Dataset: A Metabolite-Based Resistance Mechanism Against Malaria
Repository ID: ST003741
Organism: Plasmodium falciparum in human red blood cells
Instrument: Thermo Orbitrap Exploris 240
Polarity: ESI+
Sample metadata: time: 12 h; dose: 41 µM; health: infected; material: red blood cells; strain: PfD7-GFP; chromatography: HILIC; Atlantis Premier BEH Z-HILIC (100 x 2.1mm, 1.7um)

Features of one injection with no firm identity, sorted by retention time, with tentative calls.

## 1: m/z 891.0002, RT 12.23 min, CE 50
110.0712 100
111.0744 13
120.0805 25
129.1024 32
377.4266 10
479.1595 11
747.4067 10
By mass alone: 129.1024 C6H13N2O+, 120.0805 C8H10N+, 110.0712 C5H8N3+. Often a marker: 120.0805 (phenylalanine immonium), 110.0712 (histidine immonium); isomers are possible. The spectrum may be mixed.

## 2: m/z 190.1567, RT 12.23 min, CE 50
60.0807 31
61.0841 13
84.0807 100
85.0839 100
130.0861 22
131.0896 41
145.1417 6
By mass alone: 130.0861 C6H12NO2+, 84.0807 C5H10N+, 60.0807 C3H10N+. Often a marker: 84.0807 (lysine or pipecolate immonium); isomers are possible. The spectrum may be mixed.

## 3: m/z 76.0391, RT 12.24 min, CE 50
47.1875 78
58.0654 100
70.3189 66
Tentative composition C2H6NO2+. This scan alone may not settle the call. Some main peaks are unassigned, so the spectrum may be mixed.

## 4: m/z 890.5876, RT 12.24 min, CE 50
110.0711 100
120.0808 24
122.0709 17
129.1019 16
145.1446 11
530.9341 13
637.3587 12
By mass alone: 145.1446 C6H17N4+, 129.1019 C6H13N2O+, 122.0709 C6H8N3+, 120.0808 C8H10N+, 110.0711 C5H8N3+. Often a marker: 120.0808 (phenylalanine immonium), 110.0711 (histidine immonium); isomers are possible.

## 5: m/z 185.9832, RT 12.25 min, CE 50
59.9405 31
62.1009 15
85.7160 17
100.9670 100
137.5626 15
Reads as inorganic or metal-containing ion. This scan alone may not settle the call.

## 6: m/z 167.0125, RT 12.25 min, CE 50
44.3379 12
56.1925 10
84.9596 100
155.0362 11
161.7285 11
Reads as calcium adduct ion (CaC5H7N2O2+). This scan alone may not settle the call.

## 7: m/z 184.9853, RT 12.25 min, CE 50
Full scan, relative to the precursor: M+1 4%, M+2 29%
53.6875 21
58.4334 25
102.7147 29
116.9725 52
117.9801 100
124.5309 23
Reads as inorganic or metal-containing ion. This scan alone may not settle the call.

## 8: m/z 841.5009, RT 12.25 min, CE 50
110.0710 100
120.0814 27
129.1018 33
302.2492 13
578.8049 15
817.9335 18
By mass alone: 129.1018 C6H13N2O+, 110.0710 C5H8N3+. Often a marker: 110.0710 (histidine immonium); isomers are possible.

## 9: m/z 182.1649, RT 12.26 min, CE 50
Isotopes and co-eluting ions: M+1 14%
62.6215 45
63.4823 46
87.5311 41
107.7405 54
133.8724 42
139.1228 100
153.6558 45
Ion formula C10H20N3+; adduct and structure open. This scan alone may not settle the call. Some main peaks are unassigned, so the spectrum may be mixed.

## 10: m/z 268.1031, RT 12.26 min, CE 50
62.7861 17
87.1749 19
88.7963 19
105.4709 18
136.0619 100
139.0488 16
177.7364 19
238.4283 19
[M+H]+ of C10H13N5O4; best candidate, uncertain: Adenosine, Nc1ncnc2c1ncn2C1OC(CO)C(O)C1O.
Structure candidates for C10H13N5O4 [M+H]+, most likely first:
Adenosine, Nc1ncnc2c1ncn2C1OC(CO)C(O)C1O: 0.51
something else: 0.49
Fragment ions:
136.0619 = C5H6N5+ (C5H8O4 lost)

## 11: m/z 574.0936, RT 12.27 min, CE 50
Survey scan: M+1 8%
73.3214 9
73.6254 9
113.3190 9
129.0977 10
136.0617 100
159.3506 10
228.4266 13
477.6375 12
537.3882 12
[M+H]+ of C16H25N5O14P2; a weak lead is CC1OC(OP(=O)(O)OP(=O)(O)OCC2OC(n3cnc4c(N)ncnc43)C(O)C2O)C(O)C(O)C1O or something close to it.
Structure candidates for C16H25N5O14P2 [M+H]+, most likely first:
CC1OC(OP(=O)(O)OP(=O)(O)OCC2OC(n3cnc4c(N)ncnc43)C(O)C2O)C(O)C(O)C1O: 0.37
Nc1ncnc2c1ncn2C1OC(COP(=O)(O)OP(=O)(O)C2OC(CO)C(O)C(O)C2O)C(O)C1O: 0.06
something else: 0.57
Fragment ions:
136.0617 = C5H6N5+

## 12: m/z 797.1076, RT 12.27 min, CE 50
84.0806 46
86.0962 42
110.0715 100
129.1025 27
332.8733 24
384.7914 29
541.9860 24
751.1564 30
By mass alone: 129.1025 C6H13N2O+, 110.0715 C5H8N3+, 86.0962 C5H12N+, 84.0806 C5H10N+. Often a marker: 110.0715 (histidine immonium), 86.0962 (leucine or isoleucine immonium), 84.0806 (lysine or pipecolate immonium); isomers are possible. The spectrum may be mixed.

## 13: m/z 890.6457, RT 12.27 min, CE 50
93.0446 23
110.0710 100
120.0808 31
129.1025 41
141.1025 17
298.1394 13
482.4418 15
By mass alone: 141.1025 C7H13N2O+, 129.1025 C6H13N2O+, 120.0808 C8H10N+, 110.0710 C5H8N3+, 93.0446 C5H5N2+. Often a marker: 120.0808 (phenylalanine immonium), 110.0710 (histidine immonium); isomers are possible. The spectrum may be mixed.

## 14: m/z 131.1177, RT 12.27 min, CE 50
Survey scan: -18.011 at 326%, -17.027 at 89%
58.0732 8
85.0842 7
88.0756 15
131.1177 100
Tentative composition C6H15N2O+.

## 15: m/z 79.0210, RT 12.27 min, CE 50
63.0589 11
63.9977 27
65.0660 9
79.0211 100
[M+H]+ of C2H6OS; a weak lead is Dimethyl sulfoxide, C[S+](C)[O-] or something close to it.
Structure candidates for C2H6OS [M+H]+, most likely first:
Dimethyl sulfoxide, C[S+](C)[O-]: 0.48
2-Mercaptoethanol, OCCS: 0.07
1-sulfanylethanol, CC(O)S: 0.04
something else: 0.41

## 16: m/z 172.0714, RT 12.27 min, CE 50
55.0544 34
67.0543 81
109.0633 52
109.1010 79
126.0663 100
Ion C6H10N3O3+, likely [M+H]+ of C6H9N3O3; structure open. The spectrum may be mixed.
Structure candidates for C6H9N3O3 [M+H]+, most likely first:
2-amino-3-(1-hydroxyimidazol-4-yl)propanoic acid, NC(Cc1cn(O)cn1)C(=O)O: 0.05
2-amino-3-(3-hydroxyimidazol-4-yl)propanoic acid, NC(Cc1cncn1O)C(=O)O: 0.04
2-amino-3-(4-hydroxy-1H-imidazol-5-yl)propanoic acid, NC(Cc1[nH]cnc1O)C(=O)O: 0.04
something else: 0.87
Fragment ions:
126.0663 = C5H8N3O+ (CH2O2 lost)
109.0633 = C5H7N3+•
67.0543 = C5H7+ (CH3N3O3 lost)
55.0544 = C4H7+ (C2H3N3O3 lost)

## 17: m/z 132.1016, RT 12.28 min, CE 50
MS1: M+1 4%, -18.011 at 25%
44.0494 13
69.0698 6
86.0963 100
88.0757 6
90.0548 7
[M+H]+ of C6H13NO2; probably Leucine, CC(C)CC(N)C(=O)O or a near isomer.
Structure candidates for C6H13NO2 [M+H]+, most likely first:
Leucine, CC(C)CC(N)C(=O)O: 0.81
something else: 0.19
Fragment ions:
90.0548 = C3H8NO2+ (C3H6 lost)
88.0757 = C4H10NO+ (C2H4O lost)
86.0963 = C5H12N+ (CH2O2 lost)
69.0698 = C5H9+ (CH5NO2 lost)
44.0494 = C2H6N+ (C4H8O2 lost)

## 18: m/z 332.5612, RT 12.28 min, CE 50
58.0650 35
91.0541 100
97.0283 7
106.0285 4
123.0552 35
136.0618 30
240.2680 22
Reads as multiply charged ion. This ion alone may not settle the call. The spectrum may be mixed.

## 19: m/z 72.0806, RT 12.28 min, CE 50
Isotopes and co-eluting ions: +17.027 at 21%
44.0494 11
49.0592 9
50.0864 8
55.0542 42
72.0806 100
Ion C4H10N+, likely [M+H]+ of C4H9N; structure open.
Structure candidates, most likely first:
Pyrrolidine, C1CCNC1 as [M+H]+: 0.22
1-aminobutan-2-ol, CCC(O)CN as [M+H-H2O]+: 0.03
something else: 0.75
Fragment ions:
72.0806 = C4H10N+ (precursor)
55.0542 = C4H7+ (NH3 lost)
44.0494 = C2H6N+ (C2H4 lost)

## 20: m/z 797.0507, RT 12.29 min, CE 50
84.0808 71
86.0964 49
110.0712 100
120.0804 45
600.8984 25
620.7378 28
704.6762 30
By mass alone: 120.0804 C8H10N+, 110.0712 C5H8N3+, 86.0964 C5H12N+, 84.0808 C5H10N+. Often a marker: 120.0804 (phenylalanine immonium), 110.0712 (histidine immonium), 86.0964 (leucine or isoleucine immonium); isomers are possible.

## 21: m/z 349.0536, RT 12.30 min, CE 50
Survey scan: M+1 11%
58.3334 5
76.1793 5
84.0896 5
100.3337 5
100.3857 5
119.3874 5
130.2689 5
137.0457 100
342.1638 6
[M+H]+ of C10H13N4O8P; a weak lead is Inosine-5'-monophosphate, O=c1nc[nH]c2c1ncn2C1OC(COP(=O)(O)O)C(O)C1O or something close to it.
Structure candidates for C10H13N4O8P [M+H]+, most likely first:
Inosine-5'-monophosphate, O=c1nc[nH]c2c1ncn2C1OC(COP(=O)(O)O)C(O)C1O: 0.48
Inosine 2'-phosphate, O=c1nc[nH]c2c1ncn2C1OC(CO)C(O)C1OP(=O)(O)O: 0.04
inosine 3'-monophosphate, O=P(O)(O)OC1C(CO)OC(n2cnc3c(O)ncnc32)C1O: 0.03
something else: 0.45
Fragment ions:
137.0457 = C5H5N4O+

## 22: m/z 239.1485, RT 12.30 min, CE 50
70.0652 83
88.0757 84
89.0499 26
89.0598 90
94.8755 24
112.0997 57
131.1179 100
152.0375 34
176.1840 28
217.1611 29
By mass alone: 131.1179 C6H15N2O+, 89.0598 C4H9O2+, 88.0757 C4H10NO+, 70.0652 C4H8N+. Often a marker: 89.0598 (polyethylene glycol unit), 70.0652 (proline immonium); isomers are possible. The spectrum may be mixed.

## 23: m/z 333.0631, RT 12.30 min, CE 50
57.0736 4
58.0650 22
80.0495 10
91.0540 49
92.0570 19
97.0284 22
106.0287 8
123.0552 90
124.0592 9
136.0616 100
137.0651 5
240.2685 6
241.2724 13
By mass alone: 123.0552 C6H7N2O+, 97.0284 C5H5O2+, 91.0540 C7H7+, 80.0495 C5H6N+, 58.0650 C3H8N+. Often a marker: 91.0540 (benzyl or tropylium); isomers are possible. The spectrum may be mixed.

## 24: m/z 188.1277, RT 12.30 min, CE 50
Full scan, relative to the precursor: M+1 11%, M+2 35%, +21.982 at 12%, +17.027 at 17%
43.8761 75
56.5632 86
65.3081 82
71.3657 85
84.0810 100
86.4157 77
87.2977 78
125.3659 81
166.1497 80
Ion formula C9H18NO3+; adduct and structure open. This scan alone may not settle the call. Some main peaks are unassigned, so the spectrum may be mixed.

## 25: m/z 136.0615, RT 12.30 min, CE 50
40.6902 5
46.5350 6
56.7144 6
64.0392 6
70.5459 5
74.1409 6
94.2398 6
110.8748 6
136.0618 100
Tentative composition C5H6N5+. This scan alone may not settle the call.

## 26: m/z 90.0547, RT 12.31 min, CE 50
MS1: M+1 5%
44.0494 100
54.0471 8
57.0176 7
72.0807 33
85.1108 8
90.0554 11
Ion C3H8NO2+, likely [M+H]+ of C3H7NO2; structure open.
Structure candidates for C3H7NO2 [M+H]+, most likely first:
Sarcosine, CNCC(=O)O: 0.37
beta-Alanine, NCCC(=O)O: 0.04
something else: 0.59
Fragment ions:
90.0554 = C3H8NO2+ (precursor)
44.0494 = C2H6N+ (CH2O2 lost)

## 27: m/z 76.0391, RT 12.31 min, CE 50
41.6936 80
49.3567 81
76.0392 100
Ion formula C2H6NO2+; adduct and structure open. Possibly formed in the source. Some main peaks are unassigned, so the spectrum may be mixed.

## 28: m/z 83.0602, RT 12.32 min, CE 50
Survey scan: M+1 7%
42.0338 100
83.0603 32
Ion formula C4H7N2+; adduct and structure open. This scan alone may not settle the call.
Fragment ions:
83.0603 = C4H7N2+ (precursor)
42.0338 = C2H4N+ (C2H3N lost)

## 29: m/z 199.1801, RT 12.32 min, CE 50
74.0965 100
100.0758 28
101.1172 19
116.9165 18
Ion C11H23N2O+, likely [M+H]+ of C11H22N2O; structure open. Class: Organic carbonic acids and derivatives.
Structure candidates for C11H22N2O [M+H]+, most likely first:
3-cyclohexyl-1,1-diethylurea, CCN(CC)C(=O)NC1CCCCC1: 0.37
something else: 0.63
Fragment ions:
100.0758 = C5H10NO+ (C6H13N lost)
74.0965 = C4H12N+ (C7H11NO lost)
